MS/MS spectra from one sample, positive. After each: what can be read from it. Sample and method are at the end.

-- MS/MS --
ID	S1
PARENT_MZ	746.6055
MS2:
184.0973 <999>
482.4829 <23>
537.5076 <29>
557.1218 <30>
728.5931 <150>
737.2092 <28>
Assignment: Tentative composition C42H85NO7P+. Confidence 0.81. tR 3872 s.
Peaks: 728.5931 C42H83NO6P+ (loss of H2O); 184.0973 C9H14NO3+

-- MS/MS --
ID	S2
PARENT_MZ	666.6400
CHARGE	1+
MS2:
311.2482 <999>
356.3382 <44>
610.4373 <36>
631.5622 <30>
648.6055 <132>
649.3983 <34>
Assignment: Tentative composition C42H84NO4+. This scan alone may not settle the call. tR 3814 s.

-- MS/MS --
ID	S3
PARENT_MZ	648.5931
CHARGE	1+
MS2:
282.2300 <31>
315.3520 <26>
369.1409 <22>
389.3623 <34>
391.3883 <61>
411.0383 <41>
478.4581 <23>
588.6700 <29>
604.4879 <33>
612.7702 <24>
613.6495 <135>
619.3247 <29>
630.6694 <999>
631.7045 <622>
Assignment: The ion is C41H78NO4+. Another ion of the same compound would help confirm this. Much of the strong signal is not assigned to this ion. tR 3751 s.

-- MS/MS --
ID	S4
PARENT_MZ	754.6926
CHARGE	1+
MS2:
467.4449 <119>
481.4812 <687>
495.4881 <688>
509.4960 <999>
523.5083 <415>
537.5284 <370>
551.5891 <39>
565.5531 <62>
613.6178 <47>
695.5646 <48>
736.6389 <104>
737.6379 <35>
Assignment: The ion is C46H92NO6+. This scan alone may not settle the call. tR 4092 s.

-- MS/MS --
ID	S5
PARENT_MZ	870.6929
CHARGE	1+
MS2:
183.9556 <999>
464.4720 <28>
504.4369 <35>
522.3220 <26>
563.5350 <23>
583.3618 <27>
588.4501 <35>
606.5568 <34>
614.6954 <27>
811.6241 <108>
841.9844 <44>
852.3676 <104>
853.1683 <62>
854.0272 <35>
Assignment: Tentative composition C50H97NO8P+. This scan alone may not settle the call. Confidence 0.69. tR 3970 s.
Peaks: 811.6241 C47H88O8P+ (loss of C3H9N)

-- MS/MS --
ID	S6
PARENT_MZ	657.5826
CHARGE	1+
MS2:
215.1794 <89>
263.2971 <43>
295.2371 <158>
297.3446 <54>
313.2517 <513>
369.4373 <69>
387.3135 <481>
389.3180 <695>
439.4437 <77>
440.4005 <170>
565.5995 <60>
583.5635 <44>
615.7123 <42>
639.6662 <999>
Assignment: The ion is C43H77O4+. This scan alone may not settle the call. Much of the strong signal is not assigned to this ion. tR 3789 s.

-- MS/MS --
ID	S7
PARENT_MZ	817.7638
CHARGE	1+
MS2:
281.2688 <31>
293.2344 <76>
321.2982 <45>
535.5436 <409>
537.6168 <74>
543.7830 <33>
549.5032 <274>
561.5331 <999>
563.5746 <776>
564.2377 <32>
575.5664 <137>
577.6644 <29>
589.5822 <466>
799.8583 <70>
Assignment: Tentative composition C53H101O5+. tR 4277 s.

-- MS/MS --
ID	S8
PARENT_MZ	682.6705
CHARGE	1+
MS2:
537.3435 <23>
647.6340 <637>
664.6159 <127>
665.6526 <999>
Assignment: Tentative composition C43H88NO4+. This scan alone may not settle the call. tR 4053 s.

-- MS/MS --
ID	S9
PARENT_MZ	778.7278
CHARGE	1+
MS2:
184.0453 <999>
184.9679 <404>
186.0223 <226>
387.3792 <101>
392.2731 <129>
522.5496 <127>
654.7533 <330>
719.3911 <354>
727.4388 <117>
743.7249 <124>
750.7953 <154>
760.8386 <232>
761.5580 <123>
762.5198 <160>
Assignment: Tentative composition C49H96NO5+. Another ion of the same compound would help confirm this. tR 4191 s.

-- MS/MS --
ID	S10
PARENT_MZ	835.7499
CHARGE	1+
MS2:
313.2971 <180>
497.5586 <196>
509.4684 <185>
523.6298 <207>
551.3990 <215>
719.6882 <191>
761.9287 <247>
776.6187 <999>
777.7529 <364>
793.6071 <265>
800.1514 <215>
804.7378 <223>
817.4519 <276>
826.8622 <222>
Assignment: Tentative composition C51H99N2O6+. Another ion of the same compound would help confirm this. tR 4137 s.

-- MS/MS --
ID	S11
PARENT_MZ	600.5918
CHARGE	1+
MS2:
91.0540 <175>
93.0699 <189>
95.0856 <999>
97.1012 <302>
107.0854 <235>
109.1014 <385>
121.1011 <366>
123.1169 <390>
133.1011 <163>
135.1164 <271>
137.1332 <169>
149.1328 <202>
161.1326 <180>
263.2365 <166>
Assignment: Formula candidates: C37H78NO4+, score 0.79. Assuming C37H78NO4+: fragments: 263.2365 C18H31O+, 161.1326 C12H17+, 149.1328 C11H17+, 137.1332 C10H17+, 135.1164 C10H15+, 133.1011 C10H13+, 123.1169 C9H15+, 121.1011 C9H13+, 109.1014 C8H13+, 107.0854 C8H11+, 97.1012 C7H13+, 95.0856 C7H11+, 93.0699 C7H9+, 91.0540 C7H7+. tR 3872 s.

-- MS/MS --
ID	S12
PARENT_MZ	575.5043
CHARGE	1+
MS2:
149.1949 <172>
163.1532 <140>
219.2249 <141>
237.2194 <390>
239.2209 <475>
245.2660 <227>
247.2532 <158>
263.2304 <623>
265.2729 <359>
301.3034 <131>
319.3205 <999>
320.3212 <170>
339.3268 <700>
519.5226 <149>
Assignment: Tentative composition C37H67O4+. tR 4285 s.

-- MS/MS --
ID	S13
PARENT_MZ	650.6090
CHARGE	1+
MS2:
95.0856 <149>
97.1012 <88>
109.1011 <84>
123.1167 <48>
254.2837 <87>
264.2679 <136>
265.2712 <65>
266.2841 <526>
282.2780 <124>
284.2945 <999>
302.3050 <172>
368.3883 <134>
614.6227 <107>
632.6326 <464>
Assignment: Low-mass fragments fit 109.1011 C8H13+, 97.1012 C7H13+, 95.0856 C7H11+. tR 3836 s.

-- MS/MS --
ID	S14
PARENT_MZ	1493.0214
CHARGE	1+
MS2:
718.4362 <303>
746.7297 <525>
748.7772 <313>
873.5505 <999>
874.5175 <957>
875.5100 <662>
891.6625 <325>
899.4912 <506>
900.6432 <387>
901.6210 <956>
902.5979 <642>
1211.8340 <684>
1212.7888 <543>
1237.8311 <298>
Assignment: Tentative composition C83H148NO17P2+. Much of the strong signal is not assigned to this ion. tR 3846 s.

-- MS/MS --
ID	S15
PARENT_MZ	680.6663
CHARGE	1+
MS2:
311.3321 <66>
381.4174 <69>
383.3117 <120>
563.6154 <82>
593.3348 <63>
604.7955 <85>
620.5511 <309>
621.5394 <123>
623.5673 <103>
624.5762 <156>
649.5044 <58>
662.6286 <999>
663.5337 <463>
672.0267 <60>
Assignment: Reads as inorganic or metal-containing ion. Confidence 0.65. tR 3774 s.

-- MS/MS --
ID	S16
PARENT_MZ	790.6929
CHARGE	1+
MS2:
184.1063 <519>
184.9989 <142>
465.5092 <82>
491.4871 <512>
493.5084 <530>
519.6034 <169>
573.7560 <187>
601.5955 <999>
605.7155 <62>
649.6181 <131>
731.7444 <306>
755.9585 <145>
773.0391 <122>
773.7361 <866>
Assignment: The ion is C49H92NO6+. This scan alone may not settle the call. tR 4024 s.

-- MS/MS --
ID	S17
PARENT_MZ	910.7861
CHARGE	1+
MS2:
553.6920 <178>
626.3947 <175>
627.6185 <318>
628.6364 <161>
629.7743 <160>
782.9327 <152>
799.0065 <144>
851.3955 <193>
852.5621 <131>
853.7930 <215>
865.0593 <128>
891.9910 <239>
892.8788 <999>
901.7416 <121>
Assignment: Tentative composition C58H104NO6+. tR 4175 s.

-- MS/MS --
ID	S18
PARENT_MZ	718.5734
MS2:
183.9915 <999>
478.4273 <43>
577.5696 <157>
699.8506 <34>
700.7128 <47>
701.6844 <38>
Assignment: Tentatively the lipid PC O-32:1 (C40H80NO7P, [M+H]+). Confidence 0.59. tR 3787 s.
Peaks: 478.4273 C30H56NO3+; 183.9915 C7H5O4P+•

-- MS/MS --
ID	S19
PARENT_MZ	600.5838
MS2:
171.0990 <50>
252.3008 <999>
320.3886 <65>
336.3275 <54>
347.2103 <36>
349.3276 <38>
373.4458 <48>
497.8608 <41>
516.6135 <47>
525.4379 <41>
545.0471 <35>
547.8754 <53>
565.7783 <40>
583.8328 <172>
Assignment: Tentative composition C37H76NO4+. The selected precursor is its M+2 isotope peak. tR 3765 s.

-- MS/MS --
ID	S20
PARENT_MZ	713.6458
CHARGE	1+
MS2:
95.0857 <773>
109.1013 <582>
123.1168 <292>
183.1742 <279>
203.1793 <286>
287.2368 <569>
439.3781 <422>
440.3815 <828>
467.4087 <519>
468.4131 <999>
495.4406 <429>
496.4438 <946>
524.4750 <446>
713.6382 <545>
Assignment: Low-mass fragments fit 123.1168 C9H15+, 109.1013 C8H13+, 95.0857 C7H11+. tR 3993 s.

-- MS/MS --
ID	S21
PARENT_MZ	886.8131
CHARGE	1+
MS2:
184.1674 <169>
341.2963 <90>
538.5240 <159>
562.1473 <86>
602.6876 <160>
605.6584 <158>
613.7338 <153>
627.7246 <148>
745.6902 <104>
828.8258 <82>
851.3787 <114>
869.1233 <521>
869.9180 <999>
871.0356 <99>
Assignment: Tentative composition C57H106NO5+. The selected precursor is its M+2 isotope peak. tR 4268 s.

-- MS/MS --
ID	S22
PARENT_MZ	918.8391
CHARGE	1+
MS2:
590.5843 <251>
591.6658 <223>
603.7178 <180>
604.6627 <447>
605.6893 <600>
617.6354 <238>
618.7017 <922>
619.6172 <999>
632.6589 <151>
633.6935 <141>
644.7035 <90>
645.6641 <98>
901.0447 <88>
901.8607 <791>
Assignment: Tentative composition C58H110NO6+. The selected precursor is its M+2 isotope peak. tR 4270 s.

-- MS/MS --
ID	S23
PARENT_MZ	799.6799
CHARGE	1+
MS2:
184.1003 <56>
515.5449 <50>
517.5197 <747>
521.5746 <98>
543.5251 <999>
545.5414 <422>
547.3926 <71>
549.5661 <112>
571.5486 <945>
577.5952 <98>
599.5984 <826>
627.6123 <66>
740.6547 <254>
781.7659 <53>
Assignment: Tentative composition C49H92NaO6+. This scan alone may not settle the call. tR 4138 s.

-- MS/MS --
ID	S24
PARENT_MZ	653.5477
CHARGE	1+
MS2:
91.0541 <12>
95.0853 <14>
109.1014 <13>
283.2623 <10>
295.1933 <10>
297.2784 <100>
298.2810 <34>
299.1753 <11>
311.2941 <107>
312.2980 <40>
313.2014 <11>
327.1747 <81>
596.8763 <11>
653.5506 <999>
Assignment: Tentative composition C41H74NaO4+. tR 3744 s.
Peaks: 653.5506 C41H74NaO4+ (precursor); 311.2941 C20H39O2+; 297.2784 C19H37O2+; 283.2623 C18H35O2+; 109.1014 C8H13+; 95.0853 C7H11+; 91.0541 C7H7+

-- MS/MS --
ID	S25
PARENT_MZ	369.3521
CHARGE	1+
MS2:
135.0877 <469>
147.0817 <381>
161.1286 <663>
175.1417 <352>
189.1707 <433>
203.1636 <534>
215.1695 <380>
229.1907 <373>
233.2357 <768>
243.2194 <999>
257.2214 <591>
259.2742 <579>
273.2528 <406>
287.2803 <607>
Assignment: The ion is C27H45+. This scan alone may not settle the call. Much of the strong signal is not assigned to this ion. tR 4384 s.

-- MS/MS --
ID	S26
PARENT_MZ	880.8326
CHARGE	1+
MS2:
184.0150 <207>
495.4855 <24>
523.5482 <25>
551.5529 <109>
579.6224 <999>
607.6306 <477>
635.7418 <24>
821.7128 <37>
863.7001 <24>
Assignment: The ion is C55H110NO6+. This scan alone may not settle the call. tR 4327 s.

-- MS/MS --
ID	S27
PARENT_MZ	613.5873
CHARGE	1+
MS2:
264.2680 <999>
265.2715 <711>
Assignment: Tentatively the lipid Cer 37:1;O3 (C37H73NO4, [M+NH4]+). Confidence 0.50. tR 3753 s.
Peaks: 264.2680 C18H34N+

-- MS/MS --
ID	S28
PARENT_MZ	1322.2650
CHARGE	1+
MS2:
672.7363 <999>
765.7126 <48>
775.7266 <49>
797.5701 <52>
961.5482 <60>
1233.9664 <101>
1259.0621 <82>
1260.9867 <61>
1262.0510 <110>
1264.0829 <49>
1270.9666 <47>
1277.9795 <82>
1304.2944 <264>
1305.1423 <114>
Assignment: Tentative composition C84H166N2NaO6+. Another ion of the same compound would help confirm this. tR 3888 s.

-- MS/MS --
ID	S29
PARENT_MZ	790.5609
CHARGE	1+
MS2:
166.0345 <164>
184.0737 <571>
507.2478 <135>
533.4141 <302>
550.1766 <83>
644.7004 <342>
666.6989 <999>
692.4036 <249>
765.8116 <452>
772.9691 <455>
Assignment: Tentative composition C42H81NO10P+. tR 3892 s.

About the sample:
Sample origin: Homo sapiens
Instrument: LTQ Orbitrap Velos
Material: cultured lung cells, lipid extract
Strain: Calu-3
Extract: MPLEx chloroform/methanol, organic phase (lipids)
Time: 7 h
Treatment: pandemic H1N1 influenza virus (Cal04)
Method: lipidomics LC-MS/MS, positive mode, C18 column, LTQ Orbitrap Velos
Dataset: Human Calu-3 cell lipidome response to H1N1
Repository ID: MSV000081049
